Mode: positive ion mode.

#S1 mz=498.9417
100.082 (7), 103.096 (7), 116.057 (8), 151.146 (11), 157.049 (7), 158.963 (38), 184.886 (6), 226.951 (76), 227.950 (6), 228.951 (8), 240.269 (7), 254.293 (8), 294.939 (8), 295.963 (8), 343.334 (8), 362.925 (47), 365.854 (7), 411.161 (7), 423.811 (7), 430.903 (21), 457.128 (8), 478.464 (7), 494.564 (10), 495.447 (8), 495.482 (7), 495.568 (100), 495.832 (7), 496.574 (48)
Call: Likely inorganic or metal-containing ion. A better scan would help confirm this. RT 11.8 min.

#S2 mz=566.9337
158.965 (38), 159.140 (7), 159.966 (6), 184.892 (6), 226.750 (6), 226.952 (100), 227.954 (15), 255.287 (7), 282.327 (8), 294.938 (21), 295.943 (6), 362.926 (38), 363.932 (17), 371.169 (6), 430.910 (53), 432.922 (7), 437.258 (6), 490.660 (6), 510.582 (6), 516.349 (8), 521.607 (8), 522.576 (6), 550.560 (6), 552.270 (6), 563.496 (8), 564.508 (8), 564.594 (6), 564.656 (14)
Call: Likely inorganic or metal-containing ion. RT 11.2 min.

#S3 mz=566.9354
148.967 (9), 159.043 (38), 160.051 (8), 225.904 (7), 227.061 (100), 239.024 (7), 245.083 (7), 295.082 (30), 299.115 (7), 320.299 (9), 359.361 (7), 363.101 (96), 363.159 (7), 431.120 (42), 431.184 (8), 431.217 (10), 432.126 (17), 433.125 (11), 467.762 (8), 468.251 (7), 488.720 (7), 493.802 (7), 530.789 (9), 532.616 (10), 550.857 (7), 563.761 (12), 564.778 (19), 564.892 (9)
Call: Likely inorganic or metal-containing ion. A better scan would help confirm this. RT 11.7 min.

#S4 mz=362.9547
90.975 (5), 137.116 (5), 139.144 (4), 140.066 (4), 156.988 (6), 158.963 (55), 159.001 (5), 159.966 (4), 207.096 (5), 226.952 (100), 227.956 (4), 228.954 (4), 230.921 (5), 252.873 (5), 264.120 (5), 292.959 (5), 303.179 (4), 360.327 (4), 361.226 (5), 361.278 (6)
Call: Likely inorganic or metal-containing ion. RT 11.2 min.

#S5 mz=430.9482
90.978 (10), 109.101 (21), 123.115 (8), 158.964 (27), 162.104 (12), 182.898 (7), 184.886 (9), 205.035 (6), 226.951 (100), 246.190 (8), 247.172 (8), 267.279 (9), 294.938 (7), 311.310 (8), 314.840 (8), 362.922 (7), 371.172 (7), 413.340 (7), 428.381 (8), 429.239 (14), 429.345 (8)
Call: Likely inorganic or metal-containing ion. A better scan would help confirm this. RT 10.1 min.

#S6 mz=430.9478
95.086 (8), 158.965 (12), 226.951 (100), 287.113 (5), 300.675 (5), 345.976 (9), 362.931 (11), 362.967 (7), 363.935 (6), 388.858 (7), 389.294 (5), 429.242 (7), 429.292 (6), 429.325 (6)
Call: Likely inorganic or metal-containing ion. A better scan would help confirm this. RT 11.8 min.

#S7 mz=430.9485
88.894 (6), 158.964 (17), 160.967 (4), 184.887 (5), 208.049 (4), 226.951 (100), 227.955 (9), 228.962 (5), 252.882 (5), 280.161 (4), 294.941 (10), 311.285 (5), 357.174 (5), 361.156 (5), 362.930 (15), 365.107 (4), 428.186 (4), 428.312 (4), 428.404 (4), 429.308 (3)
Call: Likely inorganic or metal-containing ion. RT 11.3 min.

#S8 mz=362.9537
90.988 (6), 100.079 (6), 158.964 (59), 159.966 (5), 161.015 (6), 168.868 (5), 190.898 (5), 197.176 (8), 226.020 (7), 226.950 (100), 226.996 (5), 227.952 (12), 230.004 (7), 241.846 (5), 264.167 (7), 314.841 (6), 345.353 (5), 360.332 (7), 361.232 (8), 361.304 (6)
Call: Likely inorganic or metal-containing ion. RT 10.7 min.

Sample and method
Source: Cyanobacteria
Mass spectrometer: maXis
Preparation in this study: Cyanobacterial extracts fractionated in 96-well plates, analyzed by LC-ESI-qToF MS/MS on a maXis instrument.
This injection: method: LC-ESI-qToF MS/MS, maXis
Study: Cyanobacteria
